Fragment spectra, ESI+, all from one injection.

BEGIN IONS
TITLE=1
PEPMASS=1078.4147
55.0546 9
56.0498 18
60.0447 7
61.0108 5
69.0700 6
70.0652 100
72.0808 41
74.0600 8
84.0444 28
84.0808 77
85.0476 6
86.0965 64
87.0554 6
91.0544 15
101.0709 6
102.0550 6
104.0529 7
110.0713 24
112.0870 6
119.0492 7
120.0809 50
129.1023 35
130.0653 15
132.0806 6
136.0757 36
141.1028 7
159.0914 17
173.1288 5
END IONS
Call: Low-mass fragments fit 136.0757 C8H10NO+, 129.1023 C6H13N2O+, 120.0809 C8H10N+, 86.0965 C5H12N+, 84.0808 C5H10N+, 84.0444 C4H6NO+, 72.0808 C4H10N+, 70.0652 C4H8N+. Possible markers: 136.0757 (tyrosine immonium), 120.0809 (phenylalanine immonium), 86.0965 (leucine or isoleucine immonium). No confident formula. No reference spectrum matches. Observed at 5.0 min.

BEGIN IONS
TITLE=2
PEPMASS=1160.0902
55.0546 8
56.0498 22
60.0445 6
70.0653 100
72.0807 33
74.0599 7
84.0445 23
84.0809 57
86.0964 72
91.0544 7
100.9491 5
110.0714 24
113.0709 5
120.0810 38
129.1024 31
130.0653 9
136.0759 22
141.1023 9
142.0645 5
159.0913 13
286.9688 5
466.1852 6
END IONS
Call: Low-mass fragments fit 129.1024 C6H13N2O+, 120.0810 C8H10N+, 110.0714 C5H8N3+, 86.0964 C5H12N+, 84.0809 C5H10N+, 84.0445 C4H6NO+, 72.0807 C4H10N+, 70.0653 C4H8N+. Possible markers: 120.0810 (phenylalanine immonium), 110.0714 (histidine immonium), 86.0964 (leucine or isoleucine immonium). No confident formula. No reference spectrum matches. Observed at 5.0 min.

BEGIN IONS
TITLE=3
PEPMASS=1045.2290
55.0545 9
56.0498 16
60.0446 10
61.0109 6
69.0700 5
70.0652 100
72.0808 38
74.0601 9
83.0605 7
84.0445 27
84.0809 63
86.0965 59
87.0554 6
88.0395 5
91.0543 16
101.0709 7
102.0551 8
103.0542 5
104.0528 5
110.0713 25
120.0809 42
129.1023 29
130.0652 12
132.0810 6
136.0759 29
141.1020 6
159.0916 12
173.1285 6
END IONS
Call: Low-mass fragments fit 136.0759 C8H10NO+, 129.1023 C6H13N2O+, 120.0809 C8H10N+, 86.0965 C5H12N+, 84.0809 C5H10N+, 84.0445 C4H6NO+, 72.0808 C4H10N+, 70.0652 C4H8N+. Possible markers: 136.0759 (tyrosine immonium), 120.0809 (phenylalanine immonium), 86.0965 (leucine or isoleucine immonium). No confident formula. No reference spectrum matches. Observed at 5.0 min.

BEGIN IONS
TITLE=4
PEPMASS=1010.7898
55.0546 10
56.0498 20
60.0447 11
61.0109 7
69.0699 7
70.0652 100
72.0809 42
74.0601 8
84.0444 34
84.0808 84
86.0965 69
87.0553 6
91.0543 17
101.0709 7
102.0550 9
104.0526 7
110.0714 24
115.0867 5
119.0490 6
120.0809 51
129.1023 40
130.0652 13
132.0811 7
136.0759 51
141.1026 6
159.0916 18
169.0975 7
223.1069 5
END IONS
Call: Low-mass fragments fit 136.0759 C8H10NO+, 129.1023 C6H13N2O+, 120.0809 C8H10N+, 86.0965 C5H12N+, 84.0808 C5H10N+, 84.0444 C4H6NO+, 72.0809 C4H10N+, 70.0652 C4H8N+. Possible markers: 136.0759 (tyrosine immonium), 120.0809 (phenylalanine immonium), 86.0965 (leucine or isoleucine immonium). No confident formula. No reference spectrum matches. Observed at 5.0 min.

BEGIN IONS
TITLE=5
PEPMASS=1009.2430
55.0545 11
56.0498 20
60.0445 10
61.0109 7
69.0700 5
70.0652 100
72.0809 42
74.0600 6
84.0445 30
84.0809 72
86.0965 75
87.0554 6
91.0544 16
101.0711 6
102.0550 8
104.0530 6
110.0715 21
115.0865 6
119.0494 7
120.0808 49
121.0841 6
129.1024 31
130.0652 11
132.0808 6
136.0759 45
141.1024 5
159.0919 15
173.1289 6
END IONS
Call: Low-mass fragments fit 136.0759 C8H10NO+, 129.1024 C6H13N2O+, 120.0808 C8H10N+, 86.0965 C5H12N+, 84.0809 C5H10N+, 84.0445 C4H6NO+, 72.0809 C4H10N+, 70.0652 C4H8N+. Possible markers: 136.0759 (tyrosine immonium), 120.0808 (phenylalanine immonium), 86.0965 (leucine or isoleucine immonium). No confident formula. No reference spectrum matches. Observed at 5.0 min.

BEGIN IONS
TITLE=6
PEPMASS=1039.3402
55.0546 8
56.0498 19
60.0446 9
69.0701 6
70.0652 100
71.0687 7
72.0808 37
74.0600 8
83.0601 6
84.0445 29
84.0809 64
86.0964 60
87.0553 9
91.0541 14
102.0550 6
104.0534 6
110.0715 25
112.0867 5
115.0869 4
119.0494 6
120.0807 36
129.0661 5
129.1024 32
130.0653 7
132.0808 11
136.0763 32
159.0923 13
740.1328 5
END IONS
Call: Low-mass fragments fit 136.0763 C8H10NO+, 129.1024 C6H13N2O+, 120.0807 C8H10N+, 86.0964 C5H12N+, 84.0809 C5H10N+, 84.0445 C4H6NO+, 72.0808 C4H10N+, 70.0652 C4H8N+. Possible markers: 136.0763 (tyrosine immonium), 120.0807 (phenylalanine immonium), 86.0964 (leucine or isoleucine immonium). No confident formula. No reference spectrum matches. Observed at 5.0 min.

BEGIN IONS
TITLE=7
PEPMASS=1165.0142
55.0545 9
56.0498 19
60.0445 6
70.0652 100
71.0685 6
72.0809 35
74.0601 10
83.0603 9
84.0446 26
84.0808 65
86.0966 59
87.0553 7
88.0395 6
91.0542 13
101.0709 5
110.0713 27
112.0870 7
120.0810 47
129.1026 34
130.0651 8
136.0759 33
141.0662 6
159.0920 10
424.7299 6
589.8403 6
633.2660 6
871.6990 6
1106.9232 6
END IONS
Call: Low-mass fragments fit 136.0759 C8H10NO+, 129.1026 C6H13N2O+, 120.0810 C8H10N+, 110.0713 C5H8N3+, 86.0966 C5H12N+, 84.0808 C5H10N+, 72.0809 C4H10N+, 70.0652 C4H8N+. Possible markers: 136.0759 (tyrosine immonium), 120.0810 (phenylalanine immonium), 110.0713 (histidine immonium). No confident formula. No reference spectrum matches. Observed at 5.0 min.

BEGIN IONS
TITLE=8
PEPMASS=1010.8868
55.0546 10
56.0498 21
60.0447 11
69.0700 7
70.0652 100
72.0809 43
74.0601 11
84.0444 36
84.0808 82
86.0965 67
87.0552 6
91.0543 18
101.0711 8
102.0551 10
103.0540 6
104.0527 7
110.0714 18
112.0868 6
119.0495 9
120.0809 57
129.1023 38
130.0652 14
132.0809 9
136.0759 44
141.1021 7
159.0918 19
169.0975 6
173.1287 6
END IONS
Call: Low-mass fragments fit 136.0759 C8H10NO+, 129.1023 C6H13N2O+, 120.0809 C8H10N+, 86.0965 C5H12N+, 84.0808 C5H10N+, 84.0444 C4H6NO+, 72.0809 C4H10N+, 70.0652 C4H8N+. Possible markers: 136.0759 (tyrosine immonium), 120.0809 (phenylalanine immonium), 86.0965 (leucine or isoleucine immonium). No confident formula. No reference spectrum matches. Observed at 5.0 min.

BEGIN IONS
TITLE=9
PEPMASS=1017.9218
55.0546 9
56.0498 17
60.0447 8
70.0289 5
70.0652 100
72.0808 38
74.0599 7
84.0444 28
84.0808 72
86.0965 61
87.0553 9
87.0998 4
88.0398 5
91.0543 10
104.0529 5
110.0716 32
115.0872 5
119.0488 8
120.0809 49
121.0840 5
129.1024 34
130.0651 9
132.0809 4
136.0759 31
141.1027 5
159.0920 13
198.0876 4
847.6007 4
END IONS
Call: Low-mass fragments fit 136.0759 C8H10NO+, 129.1024 C6H13N2O+, 120.0809 C8H10N+, 86.0965 C5H12N+, 84.0808 C5H10N+, 84.0444 C4H6NO+, 72.0808 C4H10N+, 70.0652 C4H8N+. Possible markers: 136.0759 (tyrosine immonium), 120.0809 (phenylalanine immonium), 86.0965 (leucine or isoleucine immonium). No confident formula. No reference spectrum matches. Observed at 5.0 min.

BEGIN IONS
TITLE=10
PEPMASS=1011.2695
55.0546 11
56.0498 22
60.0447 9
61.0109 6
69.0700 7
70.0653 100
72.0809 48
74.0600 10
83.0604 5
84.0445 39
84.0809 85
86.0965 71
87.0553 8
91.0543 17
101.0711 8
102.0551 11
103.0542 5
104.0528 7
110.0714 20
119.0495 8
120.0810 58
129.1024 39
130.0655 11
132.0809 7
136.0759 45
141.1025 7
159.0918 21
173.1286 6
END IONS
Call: Low-mass fragments fit 136.0759 C8H10NO+, 129.1024 C6H13N2O+, 120.0810 C8H10N+, 86.0965 C5H12N+, 84.0809 C5H10N+, 84.0445 C4H6NO+, 72.0809 C4H10N+, 70.0653 C4H8N+. Possible markers: 136.0759 (tyrosine immonium), 120.0810 (phenylalanine immonium), 86.0965 (leucine or isoleucine immonium). No confident formula. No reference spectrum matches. Observed at 5.0 min.

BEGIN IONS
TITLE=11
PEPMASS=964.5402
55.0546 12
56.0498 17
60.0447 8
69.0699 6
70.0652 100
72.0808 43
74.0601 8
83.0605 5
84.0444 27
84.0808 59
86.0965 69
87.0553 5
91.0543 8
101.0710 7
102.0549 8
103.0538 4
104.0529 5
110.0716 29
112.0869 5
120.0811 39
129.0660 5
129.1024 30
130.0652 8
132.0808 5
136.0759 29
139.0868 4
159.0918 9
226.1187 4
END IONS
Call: Low-mass fragments fit 136.0759 C8H10NO+, 129.1024 C6H13N2O+, 120.0811 C8H10N+, 86.0965 C5H12N+, 84.0808 C5H10N+, 84.0444 C4H6NO+, 72.0808 C4H10N+, 70.0652 C4H8N+. Possible markers: 136.0759 (tyrosine immonium), 120.0811 (phenylalanine immonium), 86.0965 (leucine or isoleucine immonium). No confident formula. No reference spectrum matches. Observed at 5.0 min.

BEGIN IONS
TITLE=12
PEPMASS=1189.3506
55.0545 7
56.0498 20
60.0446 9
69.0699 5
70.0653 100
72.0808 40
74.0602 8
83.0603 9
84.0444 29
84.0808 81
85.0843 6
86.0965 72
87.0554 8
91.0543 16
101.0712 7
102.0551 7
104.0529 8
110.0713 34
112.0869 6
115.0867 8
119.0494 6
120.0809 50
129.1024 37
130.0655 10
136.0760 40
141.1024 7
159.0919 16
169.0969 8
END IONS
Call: Low-mass fragments fit 136.0760 C8H10NO+, 129.1024 C6H13N2O+, 120.0809 C8H10N+, 110.0713 C5H8N3+, 86.0965 C5H12N+, 84.0808 C5H10N+, 72.0808 C4H10N+, 70.0653 C4H8N+. Possible markers: 136.0760 (tyrosine immonium), 120.0809 (phenylalanine immonium), 110.0713 (histidine immonium). No confident formula. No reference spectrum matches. Observed at 5.0 min.

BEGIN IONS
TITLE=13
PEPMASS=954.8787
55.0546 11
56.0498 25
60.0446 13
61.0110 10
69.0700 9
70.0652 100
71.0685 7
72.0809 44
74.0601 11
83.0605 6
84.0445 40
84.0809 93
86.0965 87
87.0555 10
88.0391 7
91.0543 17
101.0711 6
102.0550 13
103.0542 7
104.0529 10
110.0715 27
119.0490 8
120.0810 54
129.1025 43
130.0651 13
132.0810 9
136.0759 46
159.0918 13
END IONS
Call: Low-mass fragments fit 136.0759 C8H10NO+, 129.1025 C6H13N2O+, 120.0810 C8H10N+, 86.0965 C5H12N+, 84.0809 C5H10N+, 84.0445 C4H6NO+, 72.0809 C4H10N+, 70.0652 C4H8N+. Possible markers: 136.0759 (tyrosine immonium), 120.0810 (phenylalanine immonium), 86.0965 (leucine or isoleucine immonium). No confident formula. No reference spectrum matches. Observed at 5.0 min.

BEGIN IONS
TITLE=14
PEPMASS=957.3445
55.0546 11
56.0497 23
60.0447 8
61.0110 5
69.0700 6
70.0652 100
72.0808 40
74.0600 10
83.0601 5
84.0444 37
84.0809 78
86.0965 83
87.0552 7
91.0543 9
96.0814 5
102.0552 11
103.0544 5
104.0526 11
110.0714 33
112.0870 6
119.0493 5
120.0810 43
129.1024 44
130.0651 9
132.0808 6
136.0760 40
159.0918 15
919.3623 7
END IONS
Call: Low-mass fragments fit 136.0760 C8H10NO+, 129.1024 C6H13N2O+, 120.0810 C8H10N+, 86.0965 C5H12N+, 84.0809 C5H10N+, 84.0444 C4H6NO+, 72.0808 C4H10N+, 70.0652 C4H8N+. Possible markers: 136.0760 (tyrosine immonium), 120.0810 (phenylalanine immonium), 86.0965 (leucine or isoleucine immonium). No confident formula. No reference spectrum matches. Observed at 5.0 min.

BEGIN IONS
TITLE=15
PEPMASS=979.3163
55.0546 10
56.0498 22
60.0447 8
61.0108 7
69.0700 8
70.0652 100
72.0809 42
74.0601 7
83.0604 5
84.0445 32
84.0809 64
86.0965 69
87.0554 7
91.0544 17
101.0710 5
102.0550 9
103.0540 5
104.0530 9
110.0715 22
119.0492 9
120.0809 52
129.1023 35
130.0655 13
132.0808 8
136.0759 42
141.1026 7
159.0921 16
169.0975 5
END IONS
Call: Low-mass fragments fit 136.0759 C8H10NO+, 129.1023 C6H13N2O+, 120.0809 C8H10N+, 86.0965 C5H12N+, 84.0809 C5H10N+, 84.0445 C4H6NO+, 72.0809 C4H10N+, 70.0652 C4H8N+. Possible markers: 136.0759 (tyrosine immonium), 120.0809 (phenylalanine immonium), 86.0965 (leucine or isoleucine immonium). No confident formula. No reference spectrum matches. Observed at 5.0 min.

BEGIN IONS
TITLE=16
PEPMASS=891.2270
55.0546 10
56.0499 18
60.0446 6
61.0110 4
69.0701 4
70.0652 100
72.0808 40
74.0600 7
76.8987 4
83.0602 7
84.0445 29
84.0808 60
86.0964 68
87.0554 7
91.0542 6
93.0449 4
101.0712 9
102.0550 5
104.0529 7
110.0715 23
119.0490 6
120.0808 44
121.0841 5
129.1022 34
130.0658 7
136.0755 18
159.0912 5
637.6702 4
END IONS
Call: Low-mass fragments fit 129.1022 C6H13N2O+, 120.0808 C8H10N+, 86.0964 C5H12N+, 84.0808 C5H10N+, 84.0445 C4H6NO+, 72.0808 C4H10N+, 70.0652 C4H8N+, 56.0499 C3H6N+. Possible markers: 120.0808 (phenylalanine immonium), 86.0964 (leucine or isoleucine immonium), 84.0808 (lysine or pipecolate immonium). No confident formula. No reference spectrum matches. Observed at 5.0 min.

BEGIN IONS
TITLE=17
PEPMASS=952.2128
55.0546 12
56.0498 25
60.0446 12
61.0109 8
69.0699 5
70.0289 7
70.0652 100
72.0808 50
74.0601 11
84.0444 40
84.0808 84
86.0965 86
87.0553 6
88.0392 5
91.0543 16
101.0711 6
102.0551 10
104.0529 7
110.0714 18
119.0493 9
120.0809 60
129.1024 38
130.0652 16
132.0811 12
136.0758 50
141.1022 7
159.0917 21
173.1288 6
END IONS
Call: Low-mass fragments fit 136.0758 C8H10NO+, 129.1024 C6H13N2O+, 120.0809 C8H10N+, 86.0965 C5H12N+, 84.0808 C5H10N+, 84.0444 C4H6NO+, 72.0808 C4H10N+, 70.0652 C4H8N+. Possible markers: 136.0758 (tyrosine immonium), 120.0809 (phenylalanine immonium), 86.0965 (leucine or isoleucine immonium). No confident formula. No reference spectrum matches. Observed at 5.0 min.

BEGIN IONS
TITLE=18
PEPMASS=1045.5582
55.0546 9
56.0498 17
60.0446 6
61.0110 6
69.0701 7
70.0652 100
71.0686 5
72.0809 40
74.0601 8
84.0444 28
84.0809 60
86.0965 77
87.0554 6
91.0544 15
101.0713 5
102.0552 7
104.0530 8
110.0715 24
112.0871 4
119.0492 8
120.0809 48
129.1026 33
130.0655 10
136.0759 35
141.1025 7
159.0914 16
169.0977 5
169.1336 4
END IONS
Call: Low-mass fragments fit 136.0759 C8H10NO+, 129.1026 C6H13N2O+, 120.0809 C8H10N+, 86.0965 C5H12N+, 84.0809 C5H10N+, 84.0444 C4H6NO+, 72.0809 C4H10N+, 70.0652 C4H8N+. Possible markers: 136.0759 (tyrosine immonium), 120.0809 (phenylalanine immonium), 86.0965 (leucine or isoleucine immonium). No confident formula. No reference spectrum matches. Observed at 5.0 min.

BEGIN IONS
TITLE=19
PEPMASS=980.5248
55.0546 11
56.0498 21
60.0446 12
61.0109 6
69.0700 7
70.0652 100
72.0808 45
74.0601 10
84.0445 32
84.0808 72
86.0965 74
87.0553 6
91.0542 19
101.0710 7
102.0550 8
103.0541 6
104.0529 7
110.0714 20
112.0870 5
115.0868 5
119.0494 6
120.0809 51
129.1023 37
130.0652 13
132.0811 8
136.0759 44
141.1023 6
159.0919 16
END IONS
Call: Low-mass fragments fit 136.0759 C8H10NO+, 129.1023 C6H13N2O+, 120.0809 C8H10N+, 86.0965 C5H12N+, 84.0808 C5H10N+, 84.0445 C4H6NO+, 72.0808 C4H10N+, 70.0652 C4H8N+. Possible markers: 136.0759 (tyrosine immonium), 120.0809 (phenylalanine immonium), 86.0965 (leucine or isoleucine immonium). No confident formula. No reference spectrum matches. Observed at 5.0 min.

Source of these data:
Organism: Mus musculus
Instrument: Q Exactive
Method: Q Exactive
Strain: C57BL/6J
Material: feces
Dataset: Hyperglycemic Gut Antibiotic Resilience
